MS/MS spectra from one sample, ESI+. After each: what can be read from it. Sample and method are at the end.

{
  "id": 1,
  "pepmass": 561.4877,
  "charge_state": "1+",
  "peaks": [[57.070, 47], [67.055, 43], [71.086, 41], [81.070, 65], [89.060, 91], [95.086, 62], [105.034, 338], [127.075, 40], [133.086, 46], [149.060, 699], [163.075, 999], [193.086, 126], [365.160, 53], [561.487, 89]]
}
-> Tentative composition C36H65O4+. Observed at 4.4 min.

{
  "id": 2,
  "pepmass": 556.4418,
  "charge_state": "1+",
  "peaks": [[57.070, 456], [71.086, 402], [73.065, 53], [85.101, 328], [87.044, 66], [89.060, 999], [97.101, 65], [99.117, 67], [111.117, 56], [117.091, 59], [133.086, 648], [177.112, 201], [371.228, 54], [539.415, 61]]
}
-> Fragment formulas: 133.086 C6H13O3+, 89.060 C4H9O2+, 57.070 C4H9+. Likely Octaethylene glycol monododecyl ether, CCCCCCCCCCCCOCCOCCOCCOCCOCCOCCOCCOCCO or a close isomer (C28H58O9, [M+NH4]+). Likely class: Organooxygen compounds. Observed at 4.4 min.
Ranked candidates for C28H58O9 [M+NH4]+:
Octaethylene glycol monododecyl ether, CCCCCCCCCCCCOCCOCCOCCOCCOCCOCCOCCOCCO 74%
not listed 26%

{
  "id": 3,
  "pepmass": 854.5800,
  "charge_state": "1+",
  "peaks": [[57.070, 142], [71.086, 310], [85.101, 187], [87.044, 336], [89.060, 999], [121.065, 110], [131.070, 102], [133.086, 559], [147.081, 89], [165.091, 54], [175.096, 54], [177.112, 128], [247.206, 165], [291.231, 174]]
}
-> Main product ions: 133.086 C6H13O3+, 89.060 C4H9O2+. [M+NH4]+ of C43H80O15; a weak lead is CCCCCCCCCc1ccc(OCCOCCOCCOCCOCCOCCOCCOCCOCCOCCOCCOCCOCCOCCO)cc1 or something close to it. Likely class: Phenol ethers. Observed at 4.4 min.
Ranked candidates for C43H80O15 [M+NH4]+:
CCCCCCCCCc1ccc(OCCOCCOCCOCCOCCOCCOCCOCCOCCOCCOCCOCCOCCOCCO)cc1 33%
CCC(C)CCC(CC)c1ccc(OCCOCCOCCOCCOCCOCCOCCOCCOCCOCCOCCOCCOCCOCCO)cc1 6%
CCCCCCC(C)(C)c1ccc(OCCOCCOCCOCCOCCOCCOCCOCCOCCOCCOCCOCCOCCOCCO)cc1 4%
not listed 57%

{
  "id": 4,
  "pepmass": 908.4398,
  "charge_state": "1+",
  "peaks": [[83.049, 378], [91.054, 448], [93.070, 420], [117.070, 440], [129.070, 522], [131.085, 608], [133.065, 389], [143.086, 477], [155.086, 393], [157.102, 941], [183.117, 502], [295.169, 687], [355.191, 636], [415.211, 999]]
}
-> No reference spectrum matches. Formula: undetermined. Low-mass fragments fit 157.102 C12H13+, 131.085 C10H11+, 129.070 C10H9+. Observed at 4.2 min.

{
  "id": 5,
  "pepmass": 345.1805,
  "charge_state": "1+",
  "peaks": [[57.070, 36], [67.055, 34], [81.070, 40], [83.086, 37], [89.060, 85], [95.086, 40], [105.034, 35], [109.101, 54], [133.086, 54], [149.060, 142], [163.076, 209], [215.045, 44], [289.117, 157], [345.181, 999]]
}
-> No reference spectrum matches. Ranked ion formulas (unconfirmed): C19H25N2O4+ (100% of fragment height). If right, neutral C19H24N2O4, [M+H]+. Assuming C19H25N2O4+: peaks explained: 289.117 C15H17N2O4+, 215.045 C11H7N2O3+, 163.076 C10H11O2+, 149.060 C9H9O2+, 109.101 C8H13+, 81.070 C6H9+. Precursor loses C4H8 to 289.117. Observed at 4.1 min.

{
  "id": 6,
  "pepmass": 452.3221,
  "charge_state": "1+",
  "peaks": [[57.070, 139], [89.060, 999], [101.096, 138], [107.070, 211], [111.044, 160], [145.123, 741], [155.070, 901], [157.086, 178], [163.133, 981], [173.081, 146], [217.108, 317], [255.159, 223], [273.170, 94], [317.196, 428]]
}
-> Peaks explained: 217.108 C10H17O5+, 163.133 C8H19O3+, 155.070 C8H11O3+, 145.123 C8H17O2+, 107.070 C4H11O3+, 89.060 C4H9O2+. Likely Bis[2-(2-butoxyethoxy)ethyl] hexandioate, CCCCOCCOCCOC(=O)CCCCC(=O)OCCOCCOCCCC (C22H42O8, [M+NH4]+). Observed at 4.2 min.
Ranked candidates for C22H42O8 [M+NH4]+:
Bis[2-(2-butoxyethoxy)ethyl] hexandioate, CCCCOCCOCCOC(=O)CCCCC(=O)OCCOCCOCCCC 71%
bis[2-(2-butoxyethoxy)ethyl] 2-propylpropanedioate, CCCCOCCOCCOC(=O)C(CCC)C(=O)OCCOCCOCCCC 3%
not listed 26%

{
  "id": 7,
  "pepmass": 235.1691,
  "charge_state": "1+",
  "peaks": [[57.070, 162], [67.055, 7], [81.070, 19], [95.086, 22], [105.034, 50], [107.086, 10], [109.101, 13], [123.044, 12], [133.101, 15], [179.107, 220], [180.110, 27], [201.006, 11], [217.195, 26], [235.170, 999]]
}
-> Fragment formulas: 179.107 C11H15O2+, 105.034 C7H5O+, 95.086 C7H11+, 57.070 C4H9+. Likely 3,5-Ditert-butyl-4-hydroxybenzaldehyde, CC(C)(C)c1cc(C=O)cc(C(C)(C)C)c1O (C15H22O2, [M+H]+). Observed at 4.2 min.
Ranked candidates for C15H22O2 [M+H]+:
3,5-Ditert-butyl-4-hydroxybenzaldehyde, CC(C)(C)c1cc(C=O)cc(C(C)(C)C)c1O 84%
3,5-Di-tert-butylsalicylaldehyde, CC(C)(C)c1cc(C=O)c(O)c(C(C)(C)C)c1 6%
not listed 10%

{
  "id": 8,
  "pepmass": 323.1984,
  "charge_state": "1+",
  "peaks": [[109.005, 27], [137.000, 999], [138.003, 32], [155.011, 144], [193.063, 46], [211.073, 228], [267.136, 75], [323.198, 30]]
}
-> Likely butyl 3-dibutoxyphosphorylpropanoate, CCCCOC(=O)CCP(=O)(OCCCC)OCCCC (C15H31O5P, [M+H]+). Likely class: Organic phosphonic acids and derivatives. Observed at 4.1 min.
Ranked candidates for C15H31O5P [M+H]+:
butyl 3-dibutoxyphosphorylpropanoate, CCCCOC(=O)CCP(=O)(OCCCC)OCCCC 73%
not listed 27%

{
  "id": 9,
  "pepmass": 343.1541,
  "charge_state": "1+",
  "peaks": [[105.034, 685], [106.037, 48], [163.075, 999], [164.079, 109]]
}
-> Fragment formulas: 163.075 C10H11O2+, 105.034 C7H5O+. Tentatively Di(propylene glycol) dibenzoate, CC(COCC(C)OC(=O)c1ccccc1)OC(=O)c1ccccc1 (C20H22O5, [M+H]+). Observed at 4.4 min.
Ranked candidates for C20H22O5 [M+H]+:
Di(propylene glycol) dibenzoate, CC(COCC(C)OC(=O)c1ccccc1)OC(=O)c1ccccc1 61%
2-(2-benzoyloxypropoxy)propyl benzoate, CC(COC(=O)c1ccccc1)OCC(C)OC(=O)c1ccccc1 11%
3-(3-benzoyloxypropoxy)propyl benzoate, O=C(OCCCOCCCOC(=O)c1ccccc1)c1ccccc1 10%
2-(1-benzoyloxypropan-2-yloxy)propyl benzoate, CC(COC(=O)c1ccccc1)OC(C)COC(=O)c1ccccc1 9%
not listed 9%

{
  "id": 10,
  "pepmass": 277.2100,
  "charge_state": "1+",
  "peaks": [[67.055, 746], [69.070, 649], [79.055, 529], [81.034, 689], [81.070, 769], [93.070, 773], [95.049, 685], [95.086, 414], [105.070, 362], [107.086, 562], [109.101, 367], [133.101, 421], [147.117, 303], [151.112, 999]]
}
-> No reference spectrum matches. Formula: undetermined. Low-mass fragments fit 69.070 C5H9+, 67.055 C5H7+. Observed at 4.3 min.

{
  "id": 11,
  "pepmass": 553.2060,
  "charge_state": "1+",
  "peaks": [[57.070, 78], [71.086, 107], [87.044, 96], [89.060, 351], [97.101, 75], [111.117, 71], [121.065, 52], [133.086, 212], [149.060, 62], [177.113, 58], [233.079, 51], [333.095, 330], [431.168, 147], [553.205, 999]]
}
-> Tentative composition C28H34NaO10+. This scan alone may not settle the call. Observed at 4.3 min.

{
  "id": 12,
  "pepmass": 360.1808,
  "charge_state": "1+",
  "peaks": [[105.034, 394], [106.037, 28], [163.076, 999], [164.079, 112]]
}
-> Fragment formulas: 163.076 C10H11O2+, 105.034 C7H5O+. Tentatively Di(propylene glycol) dibenzoate, CC(COCC(C)OC(=O)c1ccccc1)OC(=O)c1ccccc1 (C20H22O5, [M+NH4]+). Likely class: Benzene and substituted derivatives. Observed at 4.2 min.
Ranked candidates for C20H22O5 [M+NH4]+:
Di(propylene glycol) dibenzoate, CC(COCC(C)OC(=O)c1ccccc1)OC(=O)c1ccccc1 63%
2-(2-benzoyloxypropoxy)propyl benzoate, CC(COC(=O)c1ccccc1)OCC(C)OC(=O)c1ccccc1 14%
2-(1-benzoyloxypropan-2-yloxy)propyl benzoate, CC(COC(=O)c1ccccc1)OC(C)COC(=O)c1ccccc1 6%
3-(3-benzoyloxypropoxy)propyl benzoate, O=C(OCCCOCCCOC(=O)c1ccccc1)c1ccccc1 4%
not listed 13%

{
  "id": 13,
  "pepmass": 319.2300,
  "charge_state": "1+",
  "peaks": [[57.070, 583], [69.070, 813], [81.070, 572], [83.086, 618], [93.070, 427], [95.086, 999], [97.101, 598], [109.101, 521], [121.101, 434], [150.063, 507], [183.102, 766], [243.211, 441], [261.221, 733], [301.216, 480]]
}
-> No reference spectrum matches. Formula: undetermined. Low-mass fragments fit 95.086 C7H11+, 83.086 C6H11+, 69.070 C5H9+. Observed at 4.2 min.

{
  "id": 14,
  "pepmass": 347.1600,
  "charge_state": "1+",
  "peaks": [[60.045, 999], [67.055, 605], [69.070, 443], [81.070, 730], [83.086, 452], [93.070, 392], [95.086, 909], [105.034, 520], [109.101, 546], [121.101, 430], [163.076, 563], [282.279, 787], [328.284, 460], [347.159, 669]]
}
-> C14H29NaO6P+; most likely C14H29O6P as [M+Na]+. No structure assigned. This scan alone may not settle the call. Observed at 4.2 min.
Ranked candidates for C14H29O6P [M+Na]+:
CCCCOC(=O)COP(=O)(OCCCC)OCCCC (in silico) 14%
not listed 86%

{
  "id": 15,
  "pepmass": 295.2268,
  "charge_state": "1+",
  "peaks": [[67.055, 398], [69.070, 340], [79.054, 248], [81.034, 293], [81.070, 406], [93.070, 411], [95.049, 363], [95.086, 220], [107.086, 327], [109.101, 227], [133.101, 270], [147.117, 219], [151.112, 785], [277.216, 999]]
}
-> Fragments: 277.216 C18H29O2+, 151.112 C10H15O+, 93.070 C7H9+, 81.070 C6H9+. Tentatively the lipid FA 18:3;O (C18H30O3, [M+H]+). Observed at 4.3 min.

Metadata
Source: Homo sapiens
MS platform: Q Exactive
Sample: method: C18 reverse phase, positive ESI, Q Exactive; extract: ethanol-water (9:1); material: feces
Accession: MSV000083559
